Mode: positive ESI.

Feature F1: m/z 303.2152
strong (>30%): 99.0065 [C4H3O3+] 89.0234 [C3H5O3+]
medium (5-30%): 277.0710 259.0939 249.0406 163.1483 [C12H19+] 117.0142 100.0068 97.0570 89.0588 [C4H9O2+]
What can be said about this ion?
Best ion formula, uncertain: C16H31O5+. This ion alone may not settle the call. Estimated probability 0.74. RT = 7.7 min

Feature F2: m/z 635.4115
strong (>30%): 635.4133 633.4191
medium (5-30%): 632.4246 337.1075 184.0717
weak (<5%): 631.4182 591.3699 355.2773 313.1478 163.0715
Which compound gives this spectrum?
No annotation. RT = 7.7 min

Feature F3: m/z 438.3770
strong (>30%): 239.1470 [C10H23O6+] 195.1212 [C8H19O5+] 177.1105 133.0848 89.0604
medium (5-30%): 151.0943 127.1491 113.1333 111.1186 85.1018 [C6H13+]
Annotation?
Likely formula C23H48O6 ([M+NH4]+, ion C23H52NO6+). Estimated probability 0.74. RT = 7.7 min.
Candidates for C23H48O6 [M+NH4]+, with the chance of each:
- 0.38 2-[2-[2-[2-(2-tridecoxyethoxy)ethoxy]ethoxy]ethoxy]ethanol, CCCCCCCCCCCCCOCCOCCOCCOCCOCCO
- 0.03 CCCCCCCCCC(CCC)OCCOCCOCCOCCOCCO
- 0.59 other

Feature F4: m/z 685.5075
strong (>30%): 177.1116 [C8H17O4+] 133.0854 [C6H13O3+] 89.0592 [C4H9O2+]
medium (5-30%): 683.4348 682.4477 619.4343 221.1349 183.2074 178.1145 131.0698 [C6H11O3+]
Identity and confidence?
Best ion formula, uncertain: C35H73O12+. Estimated probability 0.79. RT = 7.6 min.
Candidates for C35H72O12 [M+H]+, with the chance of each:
- 0.13 CCCCCCCCCCCCCOCCOCCOCCOCCOCCOCCOCCOCCOCCOCCOCCO
- 0.05 CC(C)CCCCCCCCCCOCCOCCOCCOCCOCCOCCOCCOCCOCCOCCOCCO
- 0.82 other

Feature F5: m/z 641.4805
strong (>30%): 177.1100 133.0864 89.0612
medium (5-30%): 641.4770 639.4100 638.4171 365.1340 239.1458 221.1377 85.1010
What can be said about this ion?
Best ion formula, uncertain: C33H69O11+. Much of the strong signal is not assigned to this ion. RT = 7.6 min

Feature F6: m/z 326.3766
strong (>30%): 326.3759 [precursor] 186.2216 [C12H28N+]
medium (5-30%): 187.2245 184.2047 [C12H26N+]
What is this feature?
[M]+ of C22H48N; a weak lead is Didecyl-dimethylammonium, CCCCCCCCCC[N+](C)(C)CCCCCCCCCC or something close to it. Class: Organonitrogen compounds. This scan alone may not settle the call. Estimated probability 0.57. RT = 7.7 min.
Candidates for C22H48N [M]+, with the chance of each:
- 0.57 Didecyl-dimethylammonium, CCCCCCCCCC[N+](C)(C)CCCCCCCCCC
- 0.43 other

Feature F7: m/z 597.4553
strong (>30%): 163.0744 [C10H11O2+] 149.0590 [C9H9O2+] 133.0852 [C6H13O3+] 105.0342 [C7H5O+]
medium (5-30%): 479.1599 381.0927 233.0770 193.0876 177.1100 89.0593 [C4H9O2+]
What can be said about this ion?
Best ion formula, uncertain: C31H65O10+. This scan alone may not settle the call. Estimated probability 0.80. RT = 7.6 min.
Candidates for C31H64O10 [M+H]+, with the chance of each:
- 0.09 CCCCCCCCCCCCCOCCOCCOCCOCCOCCOCCOCCOCCOCCO
- 0.03 CC(C)CCCCCCCCCCOCCOCCOCCOCCOCCOCCOCCOCCOCCO
- 0.88 other

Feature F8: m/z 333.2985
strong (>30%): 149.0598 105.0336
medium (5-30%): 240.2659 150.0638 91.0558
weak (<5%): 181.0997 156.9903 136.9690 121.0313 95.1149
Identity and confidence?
Best ion formula, uncertain: C19H41O4+. This scan alone may not settle the call. RT = 7.7 min

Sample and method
Organism or sample type: Homo sapiens
Acquired on: maXis
Study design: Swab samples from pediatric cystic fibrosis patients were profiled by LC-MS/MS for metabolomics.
Method: maXis LC-MS/MS
Clinical group: pediatric cystic fibrosis
Dataset: Pediatric CF samples
Tags: Cystic fibrosis, pediatric
